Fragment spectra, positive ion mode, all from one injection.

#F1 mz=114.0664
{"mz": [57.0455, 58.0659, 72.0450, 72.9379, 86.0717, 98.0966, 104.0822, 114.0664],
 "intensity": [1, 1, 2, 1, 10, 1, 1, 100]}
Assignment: [M+H]+ of C4H7N3O; a weak lead is Creatinine, CN1CC(=O)NC1=N or something close to it. RT 9.5 min.
Possible structures (probability): Creatinine, CN1CC(=O)NC1=N as [M+H]+ (13%); Creatine, CN(CC(=O)O)C(=N)N as [M+H-H2O]+ (7%); something else (80%)
Fragment ions: 114.0664 C4H8N3O+ (precursor); 86.0717 C3H8N3+ (CO lost); 72.0450 C3H6NO+ (CH2N2 lost); 58.0659 C3H8N+ (CN2O lost); 57.0455 C2H5N2+ (C2H3NO lost)

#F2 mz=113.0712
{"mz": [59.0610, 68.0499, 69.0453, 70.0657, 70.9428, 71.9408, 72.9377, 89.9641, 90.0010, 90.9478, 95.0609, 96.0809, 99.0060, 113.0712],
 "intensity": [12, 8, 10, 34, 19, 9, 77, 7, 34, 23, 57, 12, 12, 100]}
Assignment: Ion C5H9N2O+, likely [M+H]+ of C5H8N2O; structure open. RT 9.6 min.

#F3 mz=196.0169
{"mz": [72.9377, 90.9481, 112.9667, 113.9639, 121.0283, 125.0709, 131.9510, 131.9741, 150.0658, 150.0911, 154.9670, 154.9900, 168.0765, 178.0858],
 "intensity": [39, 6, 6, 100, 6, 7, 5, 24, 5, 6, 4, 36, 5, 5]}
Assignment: Likely inorganic or metal-containing ion. RT 9.4 min.

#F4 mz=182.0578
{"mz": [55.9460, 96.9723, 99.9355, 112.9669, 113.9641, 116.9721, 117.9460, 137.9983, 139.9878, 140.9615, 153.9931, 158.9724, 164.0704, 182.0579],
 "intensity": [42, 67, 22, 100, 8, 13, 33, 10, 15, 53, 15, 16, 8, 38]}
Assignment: The ion is C7H13KNO2+. Another ion of the same compound would help confirm this. Some main peaks are unassigned, so the spectrum may be mixed. RT 9.9 min.

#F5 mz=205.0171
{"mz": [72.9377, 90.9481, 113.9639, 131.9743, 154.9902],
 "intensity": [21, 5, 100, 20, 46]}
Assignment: Likely inorganic or metal-containing ion. RT 9.5 min.

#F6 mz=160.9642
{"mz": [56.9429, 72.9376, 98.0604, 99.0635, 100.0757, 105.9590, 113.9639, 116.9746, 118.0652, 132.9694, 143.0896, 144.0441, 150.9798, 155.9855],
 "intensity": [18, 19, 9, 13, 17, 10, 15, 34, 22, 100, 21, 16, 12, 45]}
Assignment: Likely inorganic or metal-containing ion. RT 9.5 min.

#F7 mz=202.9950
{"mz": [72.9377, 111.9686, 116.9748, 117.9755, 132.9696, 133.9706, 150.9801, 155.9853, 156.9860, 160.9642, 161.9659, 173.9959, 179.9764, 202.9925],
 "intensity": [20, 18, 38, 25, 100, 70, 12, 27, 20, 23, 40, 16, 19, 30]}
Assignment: Likely inorganic or metal-containing ion. RT 9.8 min.

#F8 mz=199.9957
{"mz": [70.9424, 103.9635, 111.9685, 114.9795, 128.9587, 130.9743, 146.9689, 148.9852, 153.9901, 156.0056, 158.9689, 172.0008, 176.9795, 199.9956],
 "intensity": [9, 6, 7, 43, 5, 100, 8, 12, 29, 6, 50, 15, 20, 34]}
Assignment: Likely inorganic or metal-containing ion. RT 9.4 min.

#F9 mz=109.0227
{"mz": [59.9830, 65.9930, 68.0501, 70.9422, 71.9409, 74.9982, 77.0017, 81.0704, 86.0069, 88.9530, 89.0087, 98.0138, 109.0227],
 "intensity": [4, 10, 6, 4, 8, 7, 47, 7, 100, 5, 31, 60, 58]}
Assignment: No annotation. RT 9.8 min.

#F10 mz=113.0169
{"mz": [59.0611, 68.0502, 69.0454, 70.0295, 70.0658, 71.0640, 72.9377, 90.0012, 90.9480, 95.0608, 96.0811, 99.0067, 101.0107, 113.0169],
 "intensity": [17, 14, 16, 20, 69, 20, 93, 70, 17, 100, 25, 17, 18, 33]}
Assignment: Unknown. RT 9.4 min.

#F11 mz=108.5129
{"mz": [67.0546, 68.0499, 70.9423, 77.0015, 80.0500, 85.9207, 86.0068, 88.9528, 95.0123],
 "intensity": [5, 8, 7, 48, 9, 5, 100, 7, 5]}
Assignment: Unassigned. RT 9.5 min.

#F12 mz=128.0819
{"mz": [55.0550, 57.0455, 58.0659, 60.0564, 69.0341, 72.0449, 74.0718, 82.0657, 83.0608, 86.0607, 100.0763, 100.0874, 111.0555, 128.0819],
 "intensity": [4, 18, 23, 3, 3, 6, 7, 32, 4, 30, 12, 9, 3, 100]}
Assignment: The ion is C5H10N3O+. RT 9.5 min.
Fragment ions: 128.0819 C5H10N3O+ (precursor); 111.0555 C5H7N2O+ (NH3 lost); 100.0874 C4H10N3+ (CO lost); 86.0607 C4H8NO+ (CH2N2 lost); 83.0608 C4H7N2+ (CH3NO lost); 72.0449 C3H6NO+ (C2H4N2 lost); 69.0341 C4H5O+ (CH5N3 lost); 58.0659 C3H8N+ (C2H2N2O lost); 57.0455 C2H5N2+ (C3H5NO lost); 55.0550 C4H7+ (CH3N3O lost)

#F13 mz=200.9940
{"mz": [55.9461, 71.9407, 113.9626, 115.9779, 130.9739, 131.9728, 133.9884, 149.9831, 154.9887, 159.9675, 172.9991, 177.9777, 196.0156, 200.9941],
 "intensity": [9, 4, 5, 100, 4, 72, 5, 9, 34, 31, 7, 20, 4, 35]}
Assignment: Likely inorganic or metal-containing ion. RT 9.6 min.

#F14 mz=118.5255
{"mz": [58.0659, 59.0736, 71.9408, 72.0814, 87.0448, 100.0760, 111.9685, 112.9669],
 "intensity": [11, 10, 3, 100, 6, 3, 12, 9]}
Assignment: No annotation. RT 9.5 min.

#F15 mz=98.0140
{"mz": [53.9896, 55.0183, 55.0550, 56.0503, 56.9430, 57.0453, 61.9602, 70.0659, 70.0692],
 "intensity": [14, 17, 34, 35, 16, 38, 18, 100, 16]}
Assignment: No confident match or formula. RT 9.5 min.

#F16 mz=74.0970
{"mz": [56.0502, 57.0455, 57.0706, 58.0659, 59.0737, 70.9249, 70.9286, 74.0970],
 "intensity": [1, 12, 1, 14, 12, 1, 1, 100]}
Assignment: The ion is C4H12N+. Class: Organonitrogen compounds. RT 9.8 min.
Possible structures (probability): Tetramethylammonium, C[N+](C)(C)C as [M]+ (30%); N,N-Dimethylethylamine, CCN(C)C as [M+H]+ (9%); something else (61%)
Fragment ions: 74.0970 C4H12N+ (precursor); 58.0659 C3H8N+ (CH4 lost); 57.0706 C4H9+ (NH3 lost)

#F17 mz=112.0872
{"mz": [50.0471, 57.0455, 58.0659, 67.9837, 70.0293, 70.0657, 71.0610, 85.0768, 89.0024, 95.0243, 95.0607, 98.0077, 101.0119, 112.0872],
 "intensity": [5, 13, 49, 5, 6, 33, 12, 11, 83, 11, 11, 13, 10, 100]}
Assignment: Ion C5H10N3+, likely [M+H]+ of C5H9N3; structure open. RT 9.9 min.
Possible structures for C5H9N3 [M+H]+ (probability): 4,5-dimethyl-1H-imidazol-2-amine, Cc1nc(N)[nH]c1C (18%); 3,5-dimethyl-4H-imidazol-2-imine, CC1=NC(=N)N(C)C1 (5%); 4-methyl-1,4-dihydropyrimidin-2-amine, CC1C=CNC(N)=N1 (4%); something else (73%)
Fragment ions: 112.0872 C5H10N3+ (precursor); 95.0607 C5H7N2+ (NH3 lost); 85.0768 C4H9N2+ (HCN lost); 71.0610 C3H7N2+ (C2H3N lost); 70.0657 C4H8N+ (CH2N2 lost); 58.0659 C3H8N+ (C2H2N2 lost); 57.0455 C2H5N2+ (C3H5N lost)

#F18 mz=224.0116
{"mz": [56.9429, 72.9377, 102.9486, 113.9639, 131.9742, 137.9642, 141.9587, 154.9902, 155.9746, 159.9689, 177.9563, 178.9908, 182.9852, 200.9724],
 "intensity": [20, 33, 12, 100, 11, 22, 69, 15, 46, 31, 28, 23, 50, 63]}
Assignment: Likely inorganic or metal-containing ion. RT 9.5 min.

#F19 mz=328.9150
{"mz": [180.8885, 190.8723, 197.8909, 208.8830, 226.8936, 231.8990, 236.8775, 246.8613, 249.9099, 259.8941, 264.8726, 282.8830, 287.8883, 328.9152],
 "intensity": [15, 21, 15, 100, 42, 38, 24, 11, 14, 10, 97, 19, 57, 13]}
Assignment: Likely inorganic or metal-containing ion. RT 9.5 min.

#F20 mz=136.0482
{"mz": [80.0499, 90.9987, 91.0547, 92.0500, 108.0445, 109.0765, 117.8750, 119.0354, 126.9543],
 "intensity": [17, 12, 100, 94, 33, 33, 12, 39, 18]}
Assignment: No confident match or formula. RT 9.7 min.

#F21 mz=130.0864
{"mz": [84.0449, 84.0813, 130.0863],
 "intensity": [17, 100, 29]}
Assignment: [M+H]+ of C6H11NO2; best candidate, uncertain: Pipecolic acid, O=C(O)C1CCCCN1. Class: Carboxylic acids and derivatives. RT 9.9 min.
Possible structures for C6H11NO2 [M+H]+ (probability): Pipecolic acid, O=C(O)C1CCCCN1 (69%); something else (31%)
Fragment ions: 130.0863 C6H12NO2+ (precursor); 84.0813 C5H10N+ (CH2O2 lost); 84.0449 C4H6NO+ (C2H6O lost)

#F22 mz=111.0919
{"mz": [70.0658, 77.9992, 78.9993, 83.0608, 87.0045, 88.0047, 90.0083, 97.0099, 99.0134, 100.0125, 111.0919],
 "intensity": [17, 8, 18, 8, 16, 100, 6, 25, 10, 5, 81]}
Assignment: The ion is C6H11N2+. This scan alone may not settle the call. RT 9.9 min.

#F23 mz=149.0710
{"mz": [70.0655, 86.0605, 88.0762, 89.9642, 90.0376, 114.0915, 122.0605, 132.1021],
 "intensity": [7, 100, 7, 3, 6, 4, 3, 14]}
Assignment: Ion C8H9N2O+, likely [M+H]+ of C8H8N2O; structure open. RT 9.3 min.

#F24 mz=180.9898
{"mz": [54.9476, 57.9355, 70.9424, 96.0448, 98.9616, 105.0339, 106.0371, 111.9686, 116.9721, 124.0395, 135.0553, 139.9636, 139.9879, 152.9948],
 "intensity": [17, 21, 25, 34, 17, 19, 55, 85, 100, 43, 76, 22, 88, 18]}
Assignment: Likely inorganic or metal-containing ion. RT 9.3 min.

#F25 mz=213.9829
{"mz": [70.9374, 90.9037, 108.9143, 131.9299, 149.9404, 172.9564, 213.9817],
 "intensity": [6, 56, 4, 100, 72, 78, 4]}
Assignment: Likely inorganic or metal-containing ion. RT 9.6 min.

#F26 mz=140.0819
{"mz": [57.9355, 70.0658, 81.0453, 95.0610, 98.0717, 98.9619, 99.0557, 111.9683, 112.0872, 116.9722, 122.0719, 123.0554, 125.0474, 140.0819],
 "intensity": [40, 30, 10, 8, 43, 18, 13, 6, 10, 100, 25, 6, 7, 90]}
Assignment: Ion C6H10N3O+, likely [M+H]+ of C6H9N3O; structure open. RT 9.8 min.

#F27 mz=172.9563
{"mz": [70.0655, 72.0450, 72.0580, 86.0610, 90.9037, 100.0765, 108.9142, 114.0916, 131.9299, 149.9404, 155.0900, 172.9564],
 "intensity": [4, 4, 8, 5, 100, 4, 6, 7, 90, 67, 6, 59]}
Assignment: Likely inorganic or metal-containing ion. RT 9.4 min.

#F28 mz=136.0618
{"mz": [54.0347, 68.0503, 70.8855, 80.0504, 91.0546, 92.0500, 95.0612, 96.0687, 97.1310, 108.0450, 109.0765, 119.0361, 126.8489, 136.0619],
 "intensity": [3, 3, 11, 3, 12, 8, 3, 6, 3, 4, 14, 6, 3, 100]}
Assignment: Best ion formula, uncertain: C5H6N5+. RT 9.9 min.

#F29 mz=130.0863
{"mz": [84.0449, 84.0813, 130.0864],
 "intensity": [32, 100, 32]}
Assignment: [M+H]+ of C6H11NO2; best candidate, uncertain: Pipecolic acid, O=C(O)C1CCCCN1. RT 9.6 min.
Possible structures for C6H11NO2 [M+H]+ (probability): Pipecolic acid, O=C(O)C1CCCCN1 (70%); something else (30%)
Fragment ions: 130.0864 C6H12NO2+ (precursor); 84.0813 C5H10N+ (CH2O2 lost); 84.0449 C4H6NO+ (C2H6O lost)

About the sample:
MS platform: Q Exactive Plus
Preparation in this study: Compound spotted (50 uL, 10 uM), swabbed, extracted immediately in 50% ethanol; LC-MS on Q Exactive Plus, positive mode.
Run type: standard
Method: positive mode, Q Exactive Plus
Material: carnitine standard
Data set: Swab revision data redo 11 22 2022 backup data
